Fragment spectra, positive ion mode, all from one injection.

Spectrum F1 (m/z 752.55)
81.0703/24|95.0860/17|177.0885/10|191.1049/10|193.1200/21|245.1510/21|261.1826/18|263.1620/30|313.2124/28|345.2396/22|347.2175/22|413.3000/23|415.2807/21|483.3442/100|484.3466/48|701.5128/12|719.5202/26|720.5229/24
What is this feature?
Low-mass fragments fit 95.0860 C7H11+, 81.0703 C6H9+. No confident formula. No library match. tR 459 s.

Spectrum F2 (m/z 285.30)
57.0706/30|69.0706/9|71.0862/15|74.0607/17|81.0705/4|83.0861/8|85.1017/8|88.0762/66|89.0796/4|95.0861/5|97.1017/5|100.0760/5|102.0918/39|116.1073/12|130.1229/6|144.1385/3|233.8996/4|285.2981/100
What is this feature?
Low-mass fragments fit 85.1017 C6H13+, 83.0861 C6H11+, 81.0705 C6H9+, 74.0607 C3H8NO+, 71.0862 C5H11+, 69.0706 C5H9+. No confident formula. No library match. tR 470 s.

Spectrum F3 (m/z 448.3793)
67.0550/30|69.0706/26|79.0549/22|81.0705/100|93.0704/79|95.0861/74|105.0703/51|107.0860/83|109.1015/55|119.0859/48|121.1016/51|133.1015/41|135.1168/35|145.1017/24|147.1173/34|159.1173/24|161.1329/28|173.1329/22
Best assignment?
Low-mass fragments fit 173.1329 C13H17+, 161.1329 C12H17+, 159.1173 C12H15+, 147.1173 C11H15+, 145.1017 C11H13+, 135.1168 C10H15+, 119.0859 C9H11+, 109.1015 C8H13+, 107.0860 C8H11+, 105.0703 C8H9+, 95.0861 C7H11+, 93.0704 C7H9+, 81.0705 C6H9+, 79.0549 C6H7+. No confident formula. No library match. tR 469 s.

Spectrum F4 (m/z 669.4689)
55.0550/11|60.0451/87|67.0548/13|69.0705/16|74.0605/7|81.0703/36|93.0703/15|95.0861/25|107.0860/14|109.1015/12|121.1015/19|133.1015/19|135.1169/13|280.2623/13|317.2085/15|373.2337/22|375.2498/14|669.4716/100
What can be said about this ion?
Low-mass fragments fit 135.1169 C10H15+, 109.1015 C8H13+, 107.0860 C8H11+, 95.0861 C7H11+, 93.0703 C7H9+, 81.0703 C6H9+, 74.0605 C3H8NO+, 69.0705 C5H9+, 67.0548 C5H7+. No confident formula. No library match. tR 460 s.

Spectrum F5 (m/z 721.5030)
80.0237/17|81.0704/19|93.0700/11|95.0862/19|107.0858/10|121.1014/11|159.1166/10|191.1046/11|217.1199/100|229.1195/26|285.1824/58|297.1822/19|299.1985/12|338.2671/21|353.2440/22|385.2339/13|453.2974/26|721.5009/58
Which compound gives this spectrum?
Low-mass fragments fit 159.1166 C12H15+, 107.0858 C8H11+, 95.0862 C7H11+, 93.0700 C7H9+, 81.0704 C6H9+. No confident formula. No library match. tR 467 s.

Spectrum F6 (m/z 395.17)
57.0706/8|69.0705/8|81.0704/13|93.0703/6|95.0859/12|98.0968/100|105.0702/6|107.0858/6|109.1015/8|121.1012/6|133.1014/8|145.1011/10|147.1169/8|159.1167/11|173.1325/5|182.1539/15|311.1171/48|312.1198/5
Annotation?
Low-mass fragments fit 173.1325 C13H17+, 159.1167 C12H15+, 147.1169 C11H15+, 145.1011 C11H13+, 109.1015 C8H13+, 107.0858 C8H11+, 105.0702 C8H9+, 98.0968 C6H12N+, 95.0859 C7H11+, 93.0703 C7H9+, 81.0704 C6H9+, 69.0705 C5H9+. No confident formula. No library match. tR 462 s.

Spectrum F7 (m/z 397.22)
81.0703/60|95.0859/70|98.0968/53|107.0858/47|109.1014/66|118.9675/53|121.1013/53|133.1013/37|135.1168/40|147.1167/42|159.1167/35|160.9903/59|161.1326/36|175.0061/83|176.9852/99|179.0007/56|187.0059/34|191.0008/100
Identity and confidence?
Low-mass fragments fit 161.1326 C12H17+, 159.1167 C12H15+, 147.1167 C11H15+, 135.1168 C10H15+, 109.1014 C8H13+, 107.0858 C8H11+, 98.0968 C6H12N+, 95.0859 C7H11+, 81.0703 C6H9+. No confident formula. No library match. tR 464 s.

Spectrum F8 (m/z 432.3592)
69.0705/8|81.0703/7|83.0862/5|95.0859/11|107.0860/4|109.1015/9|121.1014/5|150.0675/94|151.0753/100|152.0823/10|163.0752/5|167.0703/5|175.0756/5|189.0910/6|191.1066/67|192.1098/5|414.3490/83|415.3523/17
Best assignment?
Low-mass fragments fit 152.0823 C7H10N3O+, 109.1015 C8H13+, 95.0859 C7H11+, 81.0703 C6H9+, 69.0705 C5H9+. No confident formula. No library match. tR 471 s.

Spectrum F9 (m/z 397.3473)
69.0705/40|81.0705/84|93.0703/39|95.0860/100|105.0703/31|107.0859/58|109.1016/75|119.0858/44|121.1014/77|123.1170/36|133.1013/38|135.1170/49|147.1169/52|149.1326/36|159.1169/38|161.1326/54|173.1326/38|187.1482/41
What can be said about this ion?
Low-mass fragments fit 173.1326 C13H17+, 161.1326 C12H17+, 159.1169 C12H15+, 149.1326 C11H17+, 147.1169 C11H15+, 135.1170 C10H15+, 123.1170 C9H15+, 119.0858 C9H11+, 109.1016 C8H13+, 107.0859 C8H11+, 105.0703 C8H9+, 95.0860 C7H11+, 93.0703 C7H9+, 81.0705 C6H9+, 69.0705 C5H9+. No confident formula. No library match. tR 468 s.

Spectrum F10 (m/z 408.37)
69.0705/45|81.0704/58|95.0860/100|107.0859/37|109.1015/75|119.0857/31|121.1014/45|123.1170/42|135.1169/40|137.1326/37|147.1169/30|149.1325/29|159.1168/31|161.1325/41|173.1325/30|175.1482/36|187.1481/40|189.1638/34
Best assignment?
Ion formula C30H47+; adduct and structure open. The selected precursor is its M+1 isotope peak. tR 462 s.

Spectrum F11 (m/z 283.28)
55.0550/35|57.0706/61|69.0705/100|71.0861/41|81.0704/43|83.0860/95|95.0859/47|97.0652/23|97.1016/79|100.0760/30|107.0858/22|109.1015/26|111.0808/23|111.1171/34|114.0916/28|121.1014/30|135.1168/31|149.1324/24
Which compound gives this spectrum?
Low-mass fragments fit 83.0860 C6H11+, 81.0704 C6H9+, 71.0861 C5H11+, 69.0705 C5H9+. No confident formula. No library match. tR 459 s.

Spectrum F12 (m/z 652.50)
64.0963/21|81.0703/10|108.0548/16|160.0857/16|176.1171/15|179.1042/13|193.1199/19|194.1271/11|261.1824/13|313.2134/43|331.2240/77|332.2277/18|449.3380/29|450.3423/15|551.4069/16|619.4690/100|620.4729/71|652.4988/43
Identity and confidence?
Low-mass fragments fit 81.0703 C6H9+. No confident formula. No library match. tR 464 s.

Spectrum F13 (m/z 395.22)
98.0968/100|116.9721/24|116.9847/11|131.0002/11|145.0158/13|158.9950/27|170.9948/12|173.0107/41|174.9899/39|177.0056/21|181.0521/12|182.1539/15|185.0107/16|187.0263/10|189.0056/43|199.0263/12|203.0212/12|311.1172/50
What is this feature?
Low-mass fragments fit 98.0968 C6H12N+. No confident formula. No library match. tR 464 s.

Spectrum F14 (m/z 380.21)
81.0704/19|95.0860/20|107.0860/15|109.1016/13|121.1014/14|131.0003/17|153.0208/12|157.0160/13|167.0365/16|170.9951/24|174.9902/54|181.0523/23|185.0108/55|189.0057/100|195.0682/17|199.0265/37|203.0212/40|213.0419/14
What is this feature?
Likely metal adduct ion. tR 468 s.

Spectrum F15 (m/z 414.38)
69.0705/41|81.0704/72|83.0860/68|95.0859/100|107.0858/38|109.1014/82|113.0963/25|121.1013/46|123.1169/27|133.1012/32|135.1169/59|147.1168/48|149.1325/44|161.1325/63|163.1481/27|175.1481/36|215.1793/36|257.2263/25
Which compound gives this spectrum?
Low-mass fragments fit 163.1481 C12H19+, 161.1325 C12H17+, 149.1325 C11H17+, 147.1168 C11H15+, 135.1169 C10H15+, 123.1169 C9H15+, 113.0963 C7H13O+, 109.1014 C8H13+, 107.0858 C8H11+, 95.0859 C7H11+, 83.0860 C6H11+, 81.0704 C6H9+, 69.0705 C5H9+. No confident formula. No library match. tR 463 s.

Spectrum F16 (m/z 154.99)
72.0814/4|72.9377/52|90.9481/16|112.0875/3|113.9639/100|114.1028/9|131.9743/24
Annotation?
Likely inorganic or metal-containing ion. tR 462 s.

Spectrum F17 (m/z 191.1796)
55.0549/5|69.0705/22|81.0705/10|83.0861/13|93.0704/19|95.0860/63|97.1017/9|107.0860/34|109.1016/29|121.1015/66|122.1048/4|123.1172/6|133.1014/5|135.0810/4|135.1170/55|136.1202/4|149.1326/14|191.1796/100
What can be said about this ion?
Low-mass fragments fit 149.1326 C11H17+, 135.1170 C10H15+, 123.1172 C9H15+, 109.1016 C8H13+, 107.0860 C8H11+, 97.1017 C7H13+, 95.0860 C7H11+, 93.0704 C7H9+, 83.0861 C6H11+, 81.0705 C6H9+, 69.0705 C5H9+. No confident formula. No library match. tR 465 s.

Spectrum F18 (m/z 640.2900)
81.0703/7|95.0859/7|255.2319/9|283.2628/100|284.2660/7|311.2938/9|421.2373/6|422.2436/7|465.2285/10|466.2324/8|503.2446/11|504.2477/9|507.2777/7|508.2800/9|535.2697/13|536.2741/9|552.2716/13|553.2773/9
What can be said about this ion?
Low-mass fragments fit 95.0859 C7H11+, 81.0703 C6H9+. No confident formula. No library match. tR 471 s.

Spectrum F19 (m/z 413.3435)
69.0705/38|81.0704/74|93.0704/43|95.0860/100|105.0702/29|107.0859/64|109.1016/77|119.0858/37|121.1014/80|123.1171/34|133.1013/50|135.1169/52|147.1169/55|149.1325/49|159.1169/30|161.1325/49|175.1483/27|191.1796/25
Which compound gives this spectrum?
Low-mass fragments fit 161.1325 C12H17+, 159.1169 C12H15+, 149.1325 C11H17+, 147.1169 C11H15+, 135.1169 C10H15+, 123.1171 C9H15+, 119.0858 C9H11+, 109.1016 C8H13+, 107.0859 C8H11+, 105.0702 C8H9+, 95.0860 C7H11+, 93.0704 C7H9+, 81.0704 C6H9+, 69.0705 C5H9+. No confident formula. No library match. tR 467 s.

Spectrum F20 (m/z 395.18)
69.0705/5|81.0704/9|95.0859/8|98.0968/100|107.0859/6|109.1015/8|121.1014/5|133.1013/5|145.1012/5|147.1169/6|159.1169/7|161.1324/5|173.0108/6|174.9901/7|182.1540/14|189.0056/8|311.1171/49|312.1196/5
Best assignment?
Low-mass fragments fit 159.1169 C12H15+, 147.1169 C11H15+, 145.1012 C11H13+, 109.1015 C8H13+, 107.0859 C8H11+, 98.0968 C6H12N+, 95.0859 C7H11+, 81.0704 C6H9+, 69.0705 C5H9+. No confident formula. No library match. tR 467 s.

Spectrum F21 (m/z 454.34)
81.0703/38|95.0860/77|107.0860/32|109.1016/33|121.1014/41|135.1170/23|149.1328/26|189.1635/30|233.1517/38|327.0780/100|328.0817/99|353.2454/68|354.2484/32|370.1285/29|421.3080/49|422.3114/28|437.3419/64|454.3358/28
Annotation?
Best ion formula, uncertain: C30H45O3+. The selected precursor is its M+1 isotope peak. tR 467 s.

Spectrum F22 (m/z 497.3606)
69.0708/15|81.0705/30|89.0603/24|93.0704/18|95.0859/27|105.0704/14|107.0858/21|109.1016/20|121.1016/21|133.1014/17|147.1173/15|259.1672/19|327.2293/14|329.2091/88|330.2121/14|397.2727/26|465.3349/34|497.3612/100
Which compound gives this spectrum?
Low-mass fragments fit 147.1173 C11H15+, 109.1016 C8H13+, 107.0858 C8H11+, 105.0704 C8H9+, 95.0859 C7H11+, 93.0704 C7H9+, 89.0603 C4H9O2+, 81.0705 C6H9+. Commonly read as 89.0603 (polyethylene glycol unit), though other structures fit. No confident formula. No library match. tR 464 s.

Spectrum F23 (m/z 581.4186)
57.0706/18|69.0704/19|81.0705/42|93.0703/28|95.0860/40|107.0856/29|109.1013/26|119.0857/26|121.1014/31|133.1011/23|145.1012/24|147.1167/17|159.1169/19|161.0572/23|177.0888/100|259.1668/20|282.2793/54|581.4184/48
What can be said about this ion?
Low-mass fragments fit 159.1169 C12H15+, 147.1167 C11H15+, 145.1012 C11H13+, 119.0857 C9H11+, 109.1013 C8H13+, 107.0856 C8H11+, 95.0860 C7H11+, 93.0703 C7H9+, 81.0705 C6H9+, 69.0704 C5H9+, 57.0706 C4H9+. No confident formula. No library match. tR 464 s.

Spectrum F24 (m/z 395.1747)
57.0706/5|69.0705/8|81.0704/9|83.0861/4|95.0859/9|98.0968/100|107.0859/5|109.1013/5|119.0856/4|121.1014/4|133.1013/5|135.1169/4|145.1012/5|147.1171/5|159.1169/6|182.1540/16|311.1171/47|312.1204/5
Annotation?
Low-mass fragments fit 159.1169 C12H15+, 109.1013 C8H13+, 107.0859 C8H11+, 98.0968 C6H12N+, 95.0859 C7H11+, 81.0704 C6H9+, 69.0705 C5H9+. No confident formula. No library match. tR 459 s.

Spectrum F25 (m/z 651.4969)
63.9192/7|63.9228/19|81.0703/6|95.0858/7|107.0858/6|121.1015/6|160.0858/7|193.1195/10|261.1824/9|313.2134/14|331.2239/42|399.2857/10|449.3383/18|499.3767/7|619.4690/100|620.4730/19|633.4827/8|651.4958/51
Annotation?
Low-mass fragments fit 107.0858 C8H11+, 95.0858 C7H11+, 81.0703 C6H9+. No confident formula. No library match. tR 463 s.

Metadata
Source: Euphorbiaceae
Mass spectrometer: Q-Exactive Plus
Preparation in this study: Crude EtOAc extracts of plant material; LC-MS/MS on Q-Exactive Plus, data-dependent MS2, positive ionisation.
Run details: method: Q-Exactive Plus, ddMS2, positive mode; setting: New Caledonia; extract: ethyl acetate; material: plant crude extract
Dataset: New Caledonian Euphorbiaceae part2
Accession: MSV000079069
